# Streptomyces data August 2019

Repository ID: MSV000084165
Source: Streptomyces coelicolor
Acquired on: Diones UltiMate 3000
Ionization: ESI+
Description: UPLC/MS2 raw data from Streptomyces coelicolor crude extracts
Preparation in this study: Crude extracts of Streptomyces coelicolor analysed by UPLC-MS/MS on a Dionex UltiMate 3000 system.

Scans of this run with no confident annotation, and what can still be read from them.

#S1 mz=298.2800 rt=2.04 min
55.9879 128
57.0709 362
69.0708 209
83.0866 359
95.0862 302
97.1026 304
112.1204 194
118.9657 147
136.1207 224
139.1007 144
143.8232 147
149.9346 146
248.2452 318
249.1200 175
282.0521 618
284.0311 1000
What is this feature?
Low-mass fragments fit 95.0862 C7H11+, 69.0708 C5H9+.

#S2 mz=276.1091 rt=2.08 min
87.0450 70 <C4H7O2+>
96.0451 23
98.0606 71 <C5H8NO+>
126.0551 200 <C6H8NO2+>
138.0551 1000 <C7H8NO2+>
144.0656 213 <C6H10NO3+>
168.0653 133
172.9527 57
186.0767 92 <C8H12NO4+ (C3H6O3 lost)>
190.9636 22
252.9116 23
Which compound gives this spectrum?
Likely N-Acetylmuramic Acid, CC(=O)NC1C(O)OC(CO)C(O)C1OC(C)C(=O)O (C11H19NO8, [M+H-H2O]+).
Ranked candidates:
0.76 N-Acetylmuramic Acid, CC(=O)NC1C(O)OC(CO)C(O)C1OC(C)C(=O)O as [M+H-H2O]+
0.13 CC(O)=NC1C2OCC(O2)C(O)C1OC(C)C(=O)O as [M+H]+
0.11 other

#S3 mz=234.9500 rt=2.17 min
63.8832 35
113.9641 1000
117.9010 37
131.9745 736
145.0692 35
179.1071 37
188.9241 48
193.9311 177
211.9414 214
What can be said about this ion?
Reads as inorganic or metal-containing ion.

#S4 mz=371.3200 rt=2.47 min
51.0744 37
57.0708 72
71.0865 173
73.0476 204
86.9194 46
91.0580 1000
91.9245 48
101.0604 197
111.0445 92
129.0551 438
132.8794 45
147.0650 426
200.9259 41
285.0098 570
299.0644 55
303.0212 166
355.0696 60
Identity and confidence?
Low-mass fragments fit 129.0551 C6H9O3+, 111.0445 C6H7O2+, 101.0604 C5H9O2+, 71.0865 C5H11+, 57.0708 C4H9+.

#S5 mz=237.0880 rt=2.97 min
55.9354 24
115.9649 32
122.0541 31
161.0710 641 <C9H9N2O+ (C2H4O3 lost)>
169.9339 58
170.8677 25
172.9424 82
175.0867 1000 <C10H11N2O+ (CH2O3 lost)>
177.0667 188 <C9H9N2O2+ (C2H4O2 lost)>
183.9124 34
190.9532 115
195.9594 29
201.9238 30
205.0617 38
213.9230 291
213.9697 46
219.0769 149 <C11H11N2O3+ (H2O lost)>
237.0871 335 <C11H13N2O4+ (precursor)>
Annotation?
Likely formula C11H12N2O4 ([M+H]+, ion C11H13N2O4+). A better scan would help confirm this.

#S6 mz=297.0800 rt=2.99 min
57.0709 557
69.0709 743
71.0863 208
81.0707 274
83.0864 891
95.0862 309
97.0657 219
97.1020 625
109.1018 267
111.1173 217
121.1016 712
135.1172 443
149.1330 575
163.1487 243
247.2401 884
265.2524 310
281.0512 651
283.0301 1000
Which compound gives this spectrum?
Low-mass fragments fit 135.1172 C10H15+, 121.1016 C9H13+, 111.1173 C8H15+, 109.1018 C8H13+, 97.1020 C7H13+, 97.0657 C6H9O+, 95.0862 C7H11+, 83.0864 C6H11+, 81.0707 C6H9+, 71.0863 C5H11+.

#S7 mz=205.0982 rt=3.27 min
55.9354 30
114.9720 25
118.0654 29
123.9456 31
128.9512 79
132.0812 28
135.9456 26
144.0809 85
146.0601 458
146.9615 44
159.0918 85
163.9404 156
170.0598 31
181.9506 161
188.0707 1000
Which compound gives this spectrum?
Best ion formula, uncertain: C11H13N2O2+. The call may need more than this one scan.

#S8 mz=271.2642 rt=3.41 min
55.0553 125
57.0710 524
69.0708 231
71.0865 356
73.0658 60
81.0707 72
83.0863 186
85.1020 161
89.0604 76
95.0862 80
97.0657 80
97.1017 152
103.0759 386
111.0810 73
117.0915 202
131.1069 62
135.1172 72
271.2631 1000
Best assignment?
Low-mass fragments fit 117.0915 C6H13O2+, 103.0759 C5H11O2+, 97.1017 C7H13+, 89.0604 C4H9O2+, 85.1020 C6H13+, 83.0863 C6H11+, 71.0865 C5H11+, 69.0708 C5H9+.

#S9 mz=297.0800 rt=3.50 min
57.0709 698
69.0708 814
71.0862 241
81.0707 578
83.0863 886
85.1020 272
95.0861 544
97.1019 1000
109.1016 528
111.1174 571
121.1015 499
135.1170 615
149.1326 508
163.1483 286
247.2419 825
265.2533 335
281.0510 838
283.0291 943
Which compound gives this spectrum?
Low-mass fragments fit 121.1015 C9H13+, 111.1174 C8H15+, 109.1016 C8H13+, 97.1019 C7H13+, 95.0861 C7H11+, 85.1020 C6H13+, 83.0863 C6H11+, 81.0707 C6H9+, 71.0862 C5H11+, 69.0708 C5H9+.

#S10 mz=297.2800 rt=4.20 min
57.0709 588 <C4H9+>
67.0553 219 <C5H7+>
69.0708 713 <C5H9+>
71.0865 494 <C5H11+>
81.0707 656 <C6H9+>
83.0864 912 <C6H11+>
95.0861 625 <C7H11+>
97.1019 791 <C7H13+>
107.0862 362 <C8H11+>
109.1017 549 <C8H13+>
111.1172 398 <C8H15+>
121.1014 749 <C9H13+>
135.1172 691 <C10H15+>
149.1324 653 <C11H17+>
163.1484 473 <C12H19+>
247.2415 674
281.0496 702
283.0297 1000
What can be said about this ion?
Ion formula C19H37O2+; adduct and structure open.

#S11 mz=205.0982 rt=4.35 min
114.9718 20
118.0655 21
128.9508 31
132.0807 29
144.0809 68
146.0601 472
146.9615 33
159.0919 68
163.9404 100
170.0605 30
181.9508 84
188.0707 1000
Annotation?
Ion formula C11H13N2O2+; adduct and structure open. A better scan would help confirm this.

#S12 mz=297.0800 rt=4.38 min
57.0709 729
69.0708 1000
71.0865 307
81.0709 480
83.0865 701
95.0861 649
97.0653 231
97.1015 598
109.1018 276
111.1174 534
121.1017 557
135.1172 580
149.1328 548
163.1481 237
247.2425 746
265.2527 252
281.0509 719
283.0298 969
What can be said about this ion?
Low-mass fragments fit 135.1172 C10H15+, 121.1017 C9H13+, 111.1174 C8H15+, 109.1018 C8H13+, 97.1015 C7H13+, 97.0653 C6H9O+, 95.0861 C7H11+, 83.0865 C6H11+, 69.0708 C5H9+.

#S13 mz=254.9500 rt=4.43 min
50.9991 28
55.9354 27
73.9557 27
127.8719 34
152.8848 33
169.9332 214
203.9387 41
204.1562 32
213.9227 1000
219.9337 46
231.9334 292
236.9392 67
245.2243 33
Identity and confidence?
Reads as inorganic or metal-containing ion.

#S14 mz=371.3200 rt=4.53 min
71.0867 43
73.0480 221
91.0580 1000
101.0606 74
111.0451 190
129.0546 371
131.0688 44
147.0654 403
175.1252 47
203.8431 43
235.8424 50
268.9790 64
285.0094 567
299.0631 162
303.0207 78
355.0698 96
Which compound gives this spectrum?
Low-mass fragments fit 111.0451 C6H7O2+, 101.0606 C5H9O2+.

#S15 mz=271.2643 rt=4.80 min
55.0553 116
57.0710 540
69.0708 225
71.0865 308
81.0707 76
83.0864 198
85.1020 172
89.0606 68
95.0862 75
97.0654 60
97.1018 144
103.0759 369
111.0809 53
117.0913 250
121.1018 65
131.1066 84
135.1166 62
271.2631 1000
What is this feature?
Low-mass fragments fit 117.0913 C6H13O2+, 103.0759 C5H11O2+, 97.1018 C7H13+, 89.0606 C4H9O2+, 85.1020 C6H13+, 83.0864 C6H11+, 71.0865 C5H11+, 69.0708 C5H9+.

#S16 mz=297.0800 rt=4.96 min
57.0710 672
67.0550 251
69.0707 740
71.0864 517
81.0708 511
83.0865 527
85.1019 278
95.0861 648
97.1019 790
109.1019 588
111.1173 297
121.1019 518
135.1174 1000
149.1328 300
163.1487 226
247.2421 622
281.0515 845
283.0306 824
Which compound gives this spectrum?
Low-mass fragments fit 135.1174 C10H15+, 121.1019 C9H13+, 111.1173 C8H15+, 109.1019 C8H13+, 97.1019 C7H13+, 95.0861 C7H11+, 85.1019 C6H13+, 83.0865 C6H11+, 81.0708 C6H9+, 71.0864 C5H11+, 69.0707 C5H9+, 67.0550 C5H7+.

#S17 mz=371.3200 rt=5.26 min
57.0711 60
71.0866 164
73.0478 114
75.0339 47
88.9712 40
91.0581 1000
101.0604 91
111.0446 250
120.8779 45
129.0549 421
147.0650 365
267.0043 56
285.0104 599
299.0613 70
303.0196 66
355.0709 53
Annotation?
Low-mass fragments fit 129.0549 C6H9O3+, 111.0446 C6H7O2+, 101.0604 C5H9O2+.

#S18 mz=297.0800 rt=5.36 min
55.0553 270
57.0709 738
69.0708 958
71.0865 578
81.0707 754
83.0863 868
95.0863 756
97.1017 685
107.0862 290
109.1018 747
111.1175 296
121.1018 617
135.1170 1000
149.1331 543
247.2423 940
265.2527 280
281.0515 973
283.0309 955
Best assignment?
Low-mass fragments fit 121.1018 C9H13+, 111.1175 C8H15+, 109.1018 C8H13+, 107.0862 C8H11+, 97.1017 C7H13+, 95.0863 C7H11+, 83.0863 C6H11+, 81.0707 C6H9+, 71.0865 C5H11+, 69.0708 C5H9+.

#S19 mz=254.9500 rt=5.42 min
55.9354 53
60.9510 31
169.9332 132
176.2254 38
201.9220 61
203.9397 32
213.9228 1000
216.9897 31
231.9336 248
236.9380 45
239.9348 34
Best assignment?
Reads as inorganic or metal-containing ion.

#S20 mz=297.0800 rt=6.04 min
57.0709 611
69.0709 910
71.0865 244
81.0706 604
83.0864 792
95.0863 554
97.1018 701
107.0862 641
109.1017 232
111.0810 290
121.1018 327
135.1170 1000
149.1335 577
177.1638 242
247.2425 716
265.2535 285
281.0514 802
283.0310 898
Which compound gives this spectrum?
Low-mass fragments fit 121.1018 C9H13+, 111.0810 C7H11O+, 109.1017 C8H13+, 107.0862 C8H11+, 97.1018 C7H13+, 95.0863 C7H11+, 83.0864 C6H11+, 81.0706 C6H9+, 71.0865 C5H11+.

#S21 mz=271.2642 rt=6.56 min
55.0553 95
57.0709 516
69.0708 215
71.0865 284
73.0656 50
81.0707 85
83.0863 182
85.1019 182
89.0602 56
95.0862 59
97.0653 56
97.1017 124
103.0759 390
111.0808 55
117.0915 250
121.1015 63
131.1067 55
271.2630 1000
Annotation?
Low-mass fragments fit 117.0915 C6H13O2+, 103.0759 C5H11O2+, 97.1017 C7H13+, 89.0602 C4H9O2+, 85.1019 C6H13+, 83.0863 C6H11+, 73.0656 C4H9O+, 71.0865 C5H11+, 69.0708 C5H9+.

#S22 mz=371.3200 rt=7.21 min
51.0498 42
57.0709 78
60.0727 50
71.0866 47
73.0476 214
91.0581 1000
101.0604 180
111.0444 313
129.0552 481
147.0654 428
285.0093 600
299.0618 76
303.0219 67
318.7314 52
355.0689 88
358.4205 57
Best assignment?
Low-mass fragments fit 129.0552 C6H9O3+, 111.0444 C6H7O2+, 101.0604 C5H9O2+.

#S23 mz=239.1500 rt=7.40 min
69.9053 35
89.0605 1000 <C4H9O2+>
94.0617 35
120.0989 42
133.0863 424 <C6H13O3+>
171.9220 215
176.0407 39
190.8813 41
203.9129 57
215.9116 75
233.9233 82
Which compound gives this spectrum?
Likely pentaethylene glycol, OCCOCCOCCOCCOCCO (C10H22O6, [M+H]+).
Ranked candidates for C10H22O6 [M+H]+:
0.70 pentaethylene glycol, OCCOCCOCCOCCOCCO
0.30 other

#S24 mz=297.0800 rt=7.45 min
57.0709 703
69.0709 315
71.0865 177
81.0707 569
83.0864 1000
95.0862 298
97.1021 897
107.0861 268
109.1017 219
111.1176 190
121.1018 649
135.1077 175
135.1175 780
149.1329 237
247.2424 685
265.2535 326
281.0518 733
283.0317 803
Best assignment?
Low-mass fragments fit 135.1175 C10H15+, 121.1018 C9H13+, 111.1176 C8H15+, 109.1017 C8H13+, 107.0861 C8H11+, 97.1021 C7H13+, 95.0862 C7H11+, 83.0864 C6H11+, 81.0707 C6H9+, 71.0865 C5H11+.

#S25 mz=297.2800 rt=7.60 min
55.0553 235 <C4H7+>
57.0709 788 <C4H9+>
69.0708 866 <C5H9+>
71.0864 248 <C5H11+>
81.0706 536 <C6H9+>
83.0862 883 <C6H11+>
95.0861 812 <C7H11+>
97.1018 960 <C7H13+>
109.1019 406 <C8H13+>
111.0811 231 <C7H11O+>
111.1174 514 <C8H15+>
121.1017 851 <C9H13+>
135.1169 907 <C10H15+>
149.1325 718 <C11H17+>
247.2422 1000
265.2525 453
281.0510 437
283.0301 420
Which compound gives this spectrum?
Ion formula C19H37O2+; adduct and structure open.
